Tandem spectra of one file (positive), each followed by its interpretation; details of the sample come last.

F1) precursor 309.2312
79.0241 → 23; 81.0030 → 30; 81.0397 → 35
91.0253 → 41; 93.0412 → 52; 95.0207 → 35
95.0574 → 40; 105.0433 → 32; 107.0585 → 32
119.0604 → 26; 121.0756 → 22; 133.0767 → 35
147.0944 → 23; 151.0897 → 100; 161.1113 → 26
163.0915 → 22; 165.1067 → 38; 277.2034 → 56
Precursor loses CH4O to 277.2034. By mass alone: 121.0756 C7H9N2+, 119.0604 C7H7N2+. No confident formula. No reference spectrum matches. Retention time: 348 s.

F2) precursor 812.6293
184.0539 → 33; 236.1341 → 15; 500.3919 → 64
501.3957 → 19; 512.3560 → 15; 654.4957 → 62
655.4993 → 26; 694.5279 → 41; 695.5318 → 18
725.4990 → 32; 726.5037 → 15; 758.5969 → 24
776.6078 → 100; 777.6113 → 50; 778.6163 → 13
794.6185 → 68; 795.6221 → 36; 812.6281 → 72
Precursor loses H2O to 794.6185, 2 H2O to 776.6078, 3 H2O to 758.5969. No confident formula. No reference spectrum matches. Retention time: 362 s.

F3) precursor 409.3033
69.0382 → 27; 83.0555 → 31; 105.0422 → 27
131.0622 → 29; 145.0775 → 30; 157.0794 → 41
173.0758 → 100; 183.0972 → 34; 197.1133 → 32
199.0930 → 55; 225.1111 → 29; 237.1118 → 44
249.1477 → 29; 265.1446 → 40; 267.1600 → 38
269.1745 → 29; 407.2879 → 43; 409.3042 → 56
No confident formula. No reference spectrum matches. Retention time: 360 s.

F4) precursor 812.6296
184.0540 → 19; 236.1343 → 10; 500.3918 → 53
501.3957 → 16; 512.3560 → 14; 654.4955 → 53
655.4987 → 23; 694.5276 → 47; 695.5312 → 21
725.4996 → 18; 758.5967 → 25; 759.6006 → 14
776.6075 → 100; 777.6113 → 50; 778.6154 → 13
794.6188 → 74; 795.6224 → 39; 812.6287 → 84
Precursor loses H2O to 794.6188, 2 H2O to 776.6075, 3 H2O to 758.5967. No confident formula. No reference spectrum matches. Retention time: 361 s.

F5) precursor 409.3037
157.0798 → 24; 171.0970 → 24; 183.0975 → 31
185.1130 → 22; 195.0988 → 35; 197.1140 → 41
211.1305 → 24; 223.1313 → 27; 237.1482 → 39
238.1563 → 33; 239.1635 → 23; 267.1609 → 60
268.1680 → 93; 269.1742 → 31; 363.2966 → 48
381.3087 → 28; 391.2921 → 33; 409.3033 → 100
Precursor loses H2O to 391.2921, CO to 381.3087, CH2O2 to 363.2966. No confident formula. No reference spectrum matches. Retention time: 356 s.

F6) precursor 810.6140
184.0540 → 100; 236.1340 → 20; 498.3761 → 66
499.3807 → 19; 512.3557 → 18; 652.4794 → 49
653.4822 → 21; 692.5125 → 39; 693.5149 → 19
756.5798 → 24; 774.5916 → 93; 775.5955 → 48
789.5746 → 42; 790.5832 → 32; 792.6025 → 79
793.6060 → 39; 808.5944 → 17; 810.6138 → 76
Precursor loses H2O to 792.6025, 2 H2O to 774.5916, 3 H2O to 756.5798. No confident formula. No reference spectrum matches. Retention time: 345 s.

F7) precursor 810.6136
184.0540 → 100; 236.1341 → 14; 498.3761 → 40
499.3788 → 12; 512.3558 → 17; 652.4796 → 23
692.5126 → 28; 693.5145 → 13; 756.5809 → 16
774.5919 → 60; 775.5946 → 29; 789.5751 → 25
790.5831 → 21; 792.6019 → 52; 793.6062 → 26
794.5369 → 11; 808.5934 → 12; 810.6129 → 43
Precursor loses H2O to 792.6019, 2 H2O to 774.5919, 3 H2O to 756.5809. No confident formula. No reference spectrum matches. Retention time: 343 s.

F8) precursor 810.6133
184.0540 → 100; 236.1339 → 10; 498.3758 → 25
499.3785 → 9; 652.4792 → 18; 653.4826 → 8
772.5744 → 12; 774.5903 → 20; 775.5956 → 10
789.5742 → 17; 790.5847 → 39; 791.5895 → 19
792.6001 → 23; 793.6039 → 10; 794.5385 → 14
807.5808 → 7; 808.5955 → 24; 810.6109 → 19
Precursor loses H2O to 792.6001, 2 H2O to 774.5903. No confident formula. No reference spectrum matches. Retention time: 348 s.

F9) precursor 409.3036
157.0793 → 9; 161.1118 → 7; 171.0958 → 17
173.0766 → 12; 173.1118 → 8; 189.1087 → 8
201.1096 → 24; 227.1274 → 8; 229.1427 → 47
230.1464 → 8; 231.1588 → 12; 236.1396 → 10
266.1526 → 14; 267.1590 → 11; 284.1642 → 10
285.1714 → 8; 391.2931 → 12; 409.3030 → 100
Precursor loses H2O to 391.2931. No confident formula. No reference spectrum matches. Retention time: 370 s.

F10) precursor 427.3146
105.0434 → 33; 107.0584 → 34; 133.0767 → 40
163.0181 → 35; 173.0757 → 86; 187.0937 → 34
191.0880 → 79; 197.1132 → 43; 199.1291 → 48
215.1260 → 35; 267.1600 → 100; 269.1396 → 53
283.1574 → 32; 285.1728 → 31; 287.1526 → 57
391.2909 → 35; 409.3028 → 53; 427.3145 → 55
Precursor loses H2O to 409.3028, 2 H2O to 391.2909. No confident formula. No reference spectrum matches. Retention time: 348 s.

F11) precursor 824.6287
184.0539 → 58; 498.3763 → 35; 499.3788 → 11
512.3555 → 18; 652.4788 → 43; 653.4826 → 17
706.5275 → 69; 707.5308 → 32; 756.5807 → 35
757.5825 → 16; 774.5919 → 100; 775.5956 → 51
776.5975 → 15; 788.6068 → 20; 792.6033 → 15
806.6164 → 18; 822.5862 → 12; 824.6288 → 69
Precursor loses H2O to 806.6164, CH4O to 792.6033, 2 H2O to 788.6068. No confident formula. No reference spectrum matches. Retention time: 365 s.

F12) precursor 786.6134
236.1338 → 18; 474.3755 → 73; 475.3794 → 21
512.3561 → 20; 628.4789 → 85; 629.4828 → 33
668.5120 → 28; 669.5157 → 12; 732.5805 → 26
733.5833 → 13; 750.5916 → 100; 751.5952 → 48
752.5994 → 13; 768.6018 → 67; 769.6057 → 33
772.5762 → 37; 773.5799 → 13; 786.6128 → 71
Precursor loses H2O to 768.6018, 2 H2O to 750.5916, 3 H2O to 732.5805. No confident formula. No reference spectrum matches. Retention time: 359 s.

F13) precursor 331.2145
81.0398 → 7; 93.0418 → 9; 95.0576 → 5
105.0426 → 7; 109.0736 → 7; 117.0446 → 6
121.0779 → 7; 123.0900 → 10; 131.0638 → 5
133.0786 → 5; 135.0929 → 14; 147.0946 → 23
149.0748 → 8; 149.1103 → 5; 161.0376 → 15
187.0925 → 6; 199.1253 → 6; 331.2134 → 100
By mass alone: 117.0446 C7H5N2+. No confident formula. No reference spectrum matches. Retention time: 348 s.

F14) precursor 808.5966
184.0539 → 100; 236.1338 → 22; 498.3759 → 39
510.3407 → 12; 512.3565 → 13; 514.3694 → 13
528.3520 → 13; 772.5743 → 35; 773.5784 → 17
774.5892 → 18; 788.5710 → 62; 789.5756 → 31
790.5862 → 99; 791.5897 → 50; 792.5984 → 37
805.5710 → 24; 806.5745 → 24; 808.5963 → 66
Precursor loses H2O to 790.5862, 2 H2O to 772.5743. No confident formula. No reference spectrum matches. Retention time: 350 s.

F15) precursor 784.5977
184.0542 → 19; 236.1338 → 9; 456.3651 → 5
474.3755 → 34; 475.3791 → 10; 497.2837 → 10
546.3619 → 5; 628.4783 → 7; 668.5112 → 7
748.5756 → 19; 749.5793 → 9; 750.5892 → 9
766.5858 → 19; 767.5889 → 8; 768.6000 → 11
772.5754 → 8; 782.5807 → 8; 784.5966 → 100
Precursor loses H2O to 766.5858, 2 H2O to 748.5756. No confident formula. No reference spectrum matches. Retention time: 366 s.

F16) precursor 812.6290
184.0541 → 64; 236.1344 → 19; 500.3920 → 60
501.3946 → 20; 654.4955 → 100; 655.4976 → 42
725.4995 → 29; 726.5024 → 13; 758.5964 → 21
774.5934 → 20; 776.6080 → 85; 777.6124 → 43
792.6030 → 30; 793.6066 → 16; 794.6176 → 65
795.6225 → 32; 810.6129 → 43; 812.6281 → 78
Precursor loses H2O to 794.6176, 2 H2O to 776.6080, 3 H2O to 758.5964. No confident formula. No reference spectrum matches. Retention time: 364 s.

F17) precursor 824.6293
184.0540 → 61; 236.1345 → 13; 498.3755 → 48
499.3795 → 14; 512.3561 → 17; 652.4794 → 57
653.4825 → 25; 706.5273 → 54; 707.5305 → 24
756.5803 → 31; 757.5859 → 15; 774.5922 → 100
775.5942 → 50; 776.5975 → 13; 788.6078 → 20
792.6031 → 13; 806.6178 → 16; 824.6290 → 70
Precursor loses H2O to 806.6178, CH4O to 792.6031, 2 H2O to 788.6078. No confident formula. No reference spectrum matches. Retention time: 367 s.

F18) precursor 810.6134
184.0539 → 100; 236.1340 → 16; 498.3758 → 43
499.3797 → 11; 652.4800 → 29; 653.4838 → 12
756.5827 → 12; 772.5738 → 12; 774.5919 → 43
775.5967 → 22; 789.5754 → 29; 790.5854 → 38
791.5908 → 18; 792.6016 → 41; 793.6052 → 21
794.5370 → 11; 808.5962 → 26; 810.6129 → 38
Precursor loses H2O to 792.6016, 2 H2O to 774.5919, 3 H2O to 756.5827. No confident formula. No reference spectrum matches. Retention time: 347 s.

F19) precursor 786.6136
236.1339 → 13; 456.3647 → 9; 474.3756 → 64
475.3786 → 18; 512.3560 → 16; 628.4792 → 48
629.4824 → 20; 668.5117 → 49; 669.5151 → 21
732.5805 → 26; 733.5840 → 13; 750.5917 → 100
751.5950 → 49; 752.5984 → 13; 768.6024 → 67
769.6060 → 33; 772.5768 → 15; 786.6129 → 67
Precursor loses H2O to 768.6024, 2 H2O to 750.5917, 3 H2O to 732.5805. No confident formula. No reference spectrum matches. Retention time: 357 s.

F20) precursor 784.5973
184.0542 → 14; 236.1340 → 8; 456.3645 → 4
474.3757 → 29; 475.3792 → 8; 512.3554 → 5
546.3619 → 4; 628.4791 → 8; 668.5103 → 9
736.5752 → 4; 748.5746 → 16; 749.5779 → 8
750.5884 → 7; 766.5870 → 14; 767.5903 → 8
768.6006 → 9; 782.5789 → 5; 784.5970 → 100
Precursor loses H2O to 766.5870, 2 H2O to 748.5746. No confident formula. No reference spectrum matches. Retention time: 367 s.

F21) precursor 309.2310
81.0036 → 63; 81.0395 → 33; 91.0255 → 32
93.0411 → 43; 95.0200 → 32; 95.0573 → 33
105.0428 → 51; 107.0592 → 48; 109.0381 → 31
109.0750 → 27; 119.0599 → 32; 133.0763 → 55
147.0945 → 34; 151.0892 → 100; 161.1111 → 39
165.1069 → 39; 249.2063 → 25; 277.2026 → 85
By mass alone: 133.0763 C8H9N2+, 119.0599 C7H7N2+. No confident formula. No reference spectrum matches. Retention time: 350 s.

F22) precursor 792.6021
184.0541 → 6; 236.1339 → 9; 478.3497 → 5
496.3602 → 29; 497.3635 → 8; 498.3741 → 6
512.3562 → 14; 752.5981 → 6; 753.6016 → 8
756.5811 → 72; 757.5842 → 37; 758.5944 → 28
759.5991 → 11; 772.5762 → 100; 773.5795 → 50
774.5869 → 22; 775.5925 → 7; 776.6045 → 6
Precursor loses H2O to 774.5869, 2 H2O to 756.5811. No confident formula. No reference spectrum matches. Retention time: 358 s.

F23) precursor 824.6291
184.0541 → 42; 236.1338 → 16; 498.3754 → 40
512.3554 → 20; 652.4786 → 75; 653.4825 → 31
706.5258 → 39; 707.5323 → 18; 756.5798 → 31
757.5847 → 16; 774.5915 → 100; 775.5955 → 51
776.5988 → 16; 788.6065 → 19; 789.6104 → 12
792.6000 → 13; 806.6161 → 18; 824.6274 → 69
Precursor loses H2O to 806.6161, CH4O to 792.6000, 2 H2O to 788.6065. No confident formula. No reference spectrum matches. Retention time: 368 s.

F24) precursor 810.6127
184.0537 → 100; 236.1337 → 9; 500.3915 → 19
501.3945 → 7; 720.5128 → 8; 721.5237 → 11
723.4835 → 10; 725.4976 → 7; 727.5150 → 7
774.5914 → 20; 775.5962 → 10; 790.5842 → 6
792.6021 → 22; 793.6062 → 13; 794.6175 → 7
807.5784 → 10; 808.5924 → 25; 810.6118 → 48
Precursor loses H2O to 792.6021, 2 H2O to 774.5914. No confident formula. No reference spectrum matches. Retention time: 368 s.

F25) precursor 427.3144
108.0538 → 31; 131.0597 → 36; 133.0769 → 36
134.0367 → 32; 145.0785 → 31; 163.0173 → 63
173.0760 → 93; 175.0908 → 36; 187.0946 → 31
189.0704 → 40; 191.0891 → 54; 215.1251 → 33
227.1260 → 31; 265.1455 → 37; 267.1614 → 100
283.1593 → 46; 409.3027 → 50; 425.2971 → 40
Precursor loses H2O to 409.3027. By mass alone: 131.0597 C8H7N2+. No confident formula. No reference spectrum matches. Retention time: 352 s.

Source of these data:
Source: Suillellus amygdalinus
MS platform: impact HD
Sample: extract: methanol; setting: wild collected, mushroom festival, rural; material: mushroom fruiting body tissue
Title: Mount Pisgah Mushrooms 2019 Samples
